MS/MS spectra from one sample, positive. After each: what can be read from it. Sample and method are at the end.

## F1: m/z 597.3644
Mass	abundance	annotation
180.103	1.000	C10H14NO2+
181.106	0.085
303.172	0.340
304.175	0.066
305.187	0.325
306.188	0.069
595.349	0.181
597.362	0.215	C33H49N4O6+ (precursor)
Call: Tentatively Stercobilinogen, CCC1C(=O)NC(Cc2[nH]c(Cc3[nH]c(CC4NC(=O)C(C)C4CC)c(C)c3CCC(=O)O)c(CCC(=O)O)c2C)C1C (C33H48N4O6, [M+H]+). Likely class: Tetrapyrroles and derivatives. (p = 0.55). RT = 358 s.
Ranked candidates for C33H48N4O6 [M+H]+: Stercobilinogen, CCC1C(=O)NC(Cc2[nH]c(Cc3[nH]c(CC4NC(=O)C(C)C4CC)c(C)c3CCC(=O)O)c(CCC(=O)O)c2C)C1C (0.55) | other (0.45)

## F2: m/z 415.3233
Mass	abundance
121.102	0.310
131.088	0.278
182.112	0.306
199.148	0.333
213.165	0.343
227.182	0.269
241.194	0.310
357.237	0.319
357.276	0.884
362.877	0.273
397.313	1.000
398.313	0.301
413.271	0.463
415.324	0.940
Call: Ion formula probably C27H43O3+. RT = 352 s

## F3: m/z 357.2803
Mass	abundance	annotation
81.068	0.081
93.070	0.090	C7H9+
123.115	0.089	C9H15+
133.101	0.095	C10H13+
135.115	0.125	C10H15+
145.103	0.116
147.116	0.110	C11H15+
149.132	0.099	C11H17+
161.131	0.150	C12H17+ loss of C12H20O2
195.137	0.099	C12H19O2+ loss of C12H18
244.216	0.124
340.274	0.113
355.265	0.118
357.279	1.000	C24H37O2+ (precursor)
Call: Ion formula probably C24H37O2+. (p = 0.79). RT = 371 s

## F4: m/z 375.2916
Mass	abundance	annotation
119.081	0.101
135.117	0.110	C10H15+
147.116	0.122	C11H15+
159.121	0.084
163.153	0.079
175.157	0.132
177.021	0.091
201.166	0.082
243.211	0.082	C18H27+ loss of C6H12O3
322.662	0.113
355.266	0.106
356.265	0.094
357.280	1.000	C24H37O2+ loss of H2O
358.285	0.388
Call: Ion formula probably C24H39O3+. (p = 0.86). RT = 372 s

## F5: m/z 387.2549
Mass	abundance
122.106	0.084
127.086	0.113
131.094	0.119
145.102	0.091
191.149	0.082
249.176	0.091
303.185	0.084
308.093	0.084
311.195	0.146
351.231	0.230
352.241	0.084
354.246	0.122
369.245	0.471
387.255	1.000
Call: Ion formula probably C24H35O4+. RT = 352 s

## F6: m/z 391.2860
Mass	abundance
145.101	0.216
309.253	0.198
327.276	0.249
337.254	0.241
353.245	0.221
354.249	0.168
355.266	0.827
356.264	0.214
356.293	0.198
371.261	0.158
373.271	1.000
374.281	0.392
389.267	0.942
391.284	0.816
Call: The ion is C24H39O4+. RT = 363 s

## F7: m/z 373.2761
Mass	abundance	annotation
109.099	0.149
119.085	0.229	C9H11+
133.099	0.139	C10H13+
145.099	0.251	C11H13+
161.134	0.201	C12H17+
199.152	0.279
213.173	0.134
309.259	0.647	C23H33+ loss of CH2O2 + H2O
310.260	0.136
337.251	0.266	C24H33O+ loss of 2 H2O
355.265	1.000	C24H35O2+ loss of H2O
356.270	0.247
357.281	0.714
373.273	0.320	C24H37O3+ (precursor)
Call: Ion formula probably C24H37O3+. May be an in-source fragment. (p = 0.82). RT = 379 s

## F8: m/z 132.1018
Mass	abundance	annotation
81.011	0.055
86.096	0.523	C5H12N+ loss of CH2O2
87.098	0.129
88.015	0.043
104.986	0.042
108.910	0.050
113.964	0.065
114.091	0.100	C6H12NO+ loss of H2O
132.101	1.000	C6H14NO2+ (precursor)
Call: [M+H]+ of C6H13NO2; a weak lead is Leucine, CC(C)CC(N)C(=O)O or something close to it. Likely class: Carboxylic acids and derivatives. (p = 0.59). RT = 359 s.
Ranked candidates for C6H13NO2 [M+H]+: Leucine, CC(C)CC(N)C(=O)O (0.59) | Isoleucine, CCC(C)C(N)C(=O)O (0.07) | other (0.34)

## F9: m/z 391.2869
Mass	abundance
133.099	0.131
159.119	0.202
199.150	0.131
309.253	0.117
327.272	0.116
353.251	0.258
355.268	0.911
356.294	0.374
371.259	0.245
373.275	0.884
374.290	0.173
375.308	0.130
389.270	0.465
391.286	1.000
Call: The ion is C24H39O4+. A better scan would help confirm this. RT = 364 s

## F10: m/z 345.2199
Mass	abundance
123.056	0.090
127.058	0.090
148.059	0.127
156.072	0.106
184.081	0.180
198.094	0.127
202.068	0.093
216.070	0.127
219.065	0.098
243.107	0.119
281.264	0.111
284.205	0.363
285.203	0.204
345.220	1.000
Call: Ion formula probably C20H29N2O3+. A better scan would help confirm this. Much of the strong signal is not assigned to this ion. RT = 351 s

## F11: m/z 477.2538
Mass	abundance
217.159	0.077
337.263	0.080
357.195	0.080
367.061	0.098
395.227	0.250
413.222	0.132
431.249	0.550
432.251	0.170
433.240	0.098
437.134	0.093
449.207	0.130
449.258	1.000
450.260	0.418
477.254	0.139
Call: Precursor loses CO to 449.258, CH2O2 to 431.249. Formula: undetermined. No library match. RT = 358 s

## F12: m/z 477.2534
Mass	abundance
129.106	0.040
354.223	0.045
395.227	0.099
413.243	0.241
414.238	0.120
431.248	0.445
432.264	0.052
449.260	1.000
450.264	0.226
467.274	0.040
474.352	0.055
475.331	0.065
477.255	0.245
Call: Precursor loses CO to 449.260, CH2O2 to 431.248. Formula: undetermined. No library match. RT = 356 s

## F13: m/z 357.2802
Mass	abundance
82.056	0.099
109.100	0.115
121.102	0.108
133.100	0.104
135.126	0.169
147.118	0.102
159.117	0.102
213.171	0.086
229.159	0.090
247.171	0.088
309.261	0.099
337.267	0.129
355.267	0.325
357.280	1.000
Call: The ion is C24H37O2+. A better scan would help confirm this. RT = 379 s

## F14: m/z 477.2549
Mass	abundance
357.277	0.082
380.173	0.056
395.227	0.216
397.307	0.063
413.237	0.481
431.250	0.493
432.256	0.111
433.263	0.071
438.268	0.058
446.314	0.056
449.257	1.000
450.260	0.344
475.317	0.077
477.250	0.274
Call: Precursor loses CO to 449.257, CH2O2 to 431.250, CH2O2 + H2O to 413.237. Formula: undetermined. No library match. RT = 357 s

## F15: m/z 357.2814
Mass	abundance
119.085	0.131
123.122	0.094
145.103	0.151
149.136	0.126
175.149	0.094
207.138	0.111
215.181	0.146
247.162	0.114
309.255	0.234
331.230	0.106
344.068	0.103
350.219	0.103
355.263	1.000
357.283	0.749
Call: Candidate ion formulas, none certain: C24H37O2+ 0.18. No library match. RT = 380 s

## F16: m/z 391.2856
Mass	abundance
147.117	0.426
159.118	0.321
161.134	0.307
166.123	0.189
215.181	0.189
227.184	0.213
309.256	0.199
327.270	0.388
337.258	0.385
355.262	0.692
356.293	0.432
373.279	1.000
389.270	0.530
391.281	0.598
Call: The ion is C24H39O4+. RT = 361 s

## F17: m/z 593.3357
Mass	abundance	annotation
140.100	0.072
180.103	0.911	C10H14NO2+
181.108	0.133
303.173	1.000
304.176	0.127
343.166	0.182
344.170	0.114
345.178	0.080
353.044	0.074
431.259	0.087	C29H35O3+ loss of C4H10N4O3
450.156	0.074
468.248	0.140
591.350	0.087
593.329	0.243	C33H45N4O6+ (precursor)
Call: Ion C33H45N4O6+, likely [M+H]+ of C33H44N4O6; structure open. Likely class: Tetrapyrroles and derivatives. (p = 0.89). RT = 351 s.
Ranked candidates for C33H44N4O6 [M+H]+: Urobilinogen, CCC1=C(C)C(Cc2[nH]c(Cc3[nH]c(CC4NC(=O)C(C)=C4CC)c(C)c3CCC(=O)O)c(CCC(=O)O)c2C)NC1=O (0.47) | CCC1=C(C)C(Cc2[nH]c(Cc3[nH]c(CC4NC(=O)C(CC)=C4C)c(C)c3CCC(=O)O)c(CCC(=O)O)c2C)NC1=O (0.04) | other (0.49)

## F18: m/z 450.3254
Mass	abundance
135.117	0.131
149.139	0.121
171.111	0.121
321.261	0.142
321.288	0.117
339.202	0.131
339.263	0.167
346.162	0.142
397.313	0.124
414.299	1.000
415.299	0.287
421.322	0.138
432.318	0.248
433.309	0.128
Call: Ion formula probably C26H44NO5+. RT = 360 s

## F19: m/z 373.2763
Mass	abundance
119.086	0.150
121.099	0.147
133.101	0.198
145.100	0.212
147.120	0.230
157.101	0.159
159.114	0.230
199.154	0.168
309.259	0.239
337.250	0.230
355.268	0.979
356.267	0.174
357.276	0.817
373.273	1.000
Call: Ion formula probably C24H37O3+. May be an in-source fragment. RT = 380 s

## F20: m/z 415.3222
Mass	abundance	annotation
135.117	0.174	C10H15+
145.101	0.197	C11H13+
147.118	0.172	C11H15+
159.118	0.251	C12H15+
227.187	0.174
255.217	0.150
275.031	0.142
357.282	0.506	C24H37O2+ loss of C3H6O
358.282	0.138
397.311	1.000	C27H41O2+ loss of H2O
398.317	0.282
403.716	0.128
413.261	0.280
415.322	0.806	C27H43O3+ (precursor)
Call: Ion formula probably C27H43O3+. (p = 0.83). RT = 353 s

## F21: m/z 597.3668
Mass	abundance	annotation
180.103	1.000	C10H14NO2+
181.105	0.186
303.169	0.188
304.180	0.070	C20H22N3+
305.188	0.283
306.194	0.051
345.184	0.047
595.357	0.088
597.364	0.141
Call: Tentatively Stercobilinogen, CCC1C(=O)NC(Cc2[nH]c(Cc3[nH]c(CC4NC(=O)C(C)C4CC)c(C)c3CCC(=O)O)c(CCC(=O)O)c2C)C1C (C33H48N4O6, [M+H]+). Likely class: Tetrapyrroles and derivatives. (p = 0.53). RT = 360 s.
Ranked candidates for C33H48N4O6 [M+H]+: Stercobilinogen, CCC1C(=O)NC(Cc2[nH]c(Cc3[nH]c(CC4NC(=O)C(C)C4CC)c(C)c3CCC(=O)O)c(CCC(=O)O)c2C)C1C (0.53) | other (0.47)

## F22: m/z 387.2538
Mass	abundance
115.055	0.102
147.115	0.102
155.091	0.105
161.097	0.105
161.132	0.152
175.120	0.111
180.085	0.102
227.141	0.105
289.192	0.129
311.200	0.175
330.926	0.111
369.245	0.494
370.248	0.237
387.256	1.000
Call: Ion formula probably C24H35O4+. A better scan would help confirm this. RT = 353 s

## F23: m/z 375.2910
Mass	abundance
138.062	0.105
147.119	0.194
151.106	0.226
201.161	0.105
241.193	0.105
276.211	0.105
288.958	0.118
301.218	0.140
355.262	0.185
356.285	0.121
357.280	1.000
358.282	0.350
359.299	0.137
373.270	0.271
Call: Ion formula probably C24H39O3+. RT = 371 s

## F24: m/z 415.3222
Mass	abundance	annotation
145.102	0.145	C11H13+
147.113	0.122
159.118	0.134	C12H15+
161.128	0.134
185.139	0.117
333.267	0.137
357.281	0.892	C24H37O2+ loss of C3H6O
358.281	0.177
359.244	0.117
397.311	1.000	C27H41O2+ loss of H2O
398.316	0.373
413.271	0.345
413.301	0.348
415.323	0.732	C27H43O3+ (precursor)
Call: Ion formula probably C27H43O3+. (p = 0.83). RT = 354 s

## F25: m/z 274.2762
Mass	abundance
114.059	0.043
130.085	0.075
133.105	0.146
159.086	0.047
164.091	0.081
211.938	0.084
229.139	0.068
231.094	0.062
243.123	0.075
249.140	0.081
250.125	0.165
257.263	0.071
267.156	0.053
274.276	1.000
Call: Ion formula probably C16H36NO2+. A better scan would help confirm this. RT = 355 s

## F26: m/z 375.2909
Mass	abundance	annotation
105.070	0.101	C8H9+
145.099	0.116
159.115	0.110
161.134	0.103	C12H17+
187.150	0.104
199.156	0.119
215.181	0.116	C16H23+ loss of C8H16O3
319.245	0.161
339.271	0.454	C24H35O+ loss of 2 H2O
355.266	0.594
357.283	1.000	C24H37O2+ loss of H2O
358.291	0.114
373.275	0.220
375.287	0.236	C24H39O3+ (precursor)
Call: Ion formula probably C24H39O3+. Likely class: Steroids and steroid derivatives. (p = 0.90). RT = 377 s

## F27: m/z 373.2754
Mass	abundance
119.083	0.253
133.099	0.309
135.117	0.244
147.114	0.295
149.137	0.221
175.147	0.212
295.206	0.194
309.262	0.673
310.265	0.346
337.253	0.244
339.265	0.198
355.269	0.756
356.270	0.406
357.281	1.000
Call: Ion formula probably C24H37O3+. May be an in-source fragment. RT = 382 s

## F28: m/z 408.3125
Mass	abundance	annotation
149.135	0.229
194.098	0.193	C14H12N+
245.167	0.168
309.259	0.365	C23H33+ loss of CH9NO4
337.248	0.205
338.205	0.152
355.270	0.697
356.274	0.246
357.243	0.180
373.274	0.484	C24H37O3+ loss of H2O + NH3
374.283	0.279
391.286	1.000	C24H39O4+ loss of NH3
392.288	0.193
401.752	0.262
Call: Ion formula probably C24H42NO4+. Likely class: Steroids and steroid derivatives. (p = 0.86). RT = 381 s

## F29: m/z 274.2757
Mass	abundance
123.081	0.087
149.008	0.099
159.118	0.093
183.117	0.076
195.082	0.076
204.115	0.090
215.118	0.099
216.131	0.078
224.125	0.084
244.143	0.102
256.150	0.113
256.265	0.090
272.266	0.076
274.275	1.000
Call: Ion formula probably C16H36NO2+. A better scan would help confirm this. RT = 353 s

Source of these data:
Species: Mus musculus
Instrument: maXis
Strain: C57Bl/6
Treatment: high-fat diet
Health: obese no IgA
Genotype: Iga knockout
Material: feces
Method: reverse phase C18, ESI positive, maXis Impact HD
Antibiotics: none
Extract: ethanol-water (9:1)
Time: 11 months
Study: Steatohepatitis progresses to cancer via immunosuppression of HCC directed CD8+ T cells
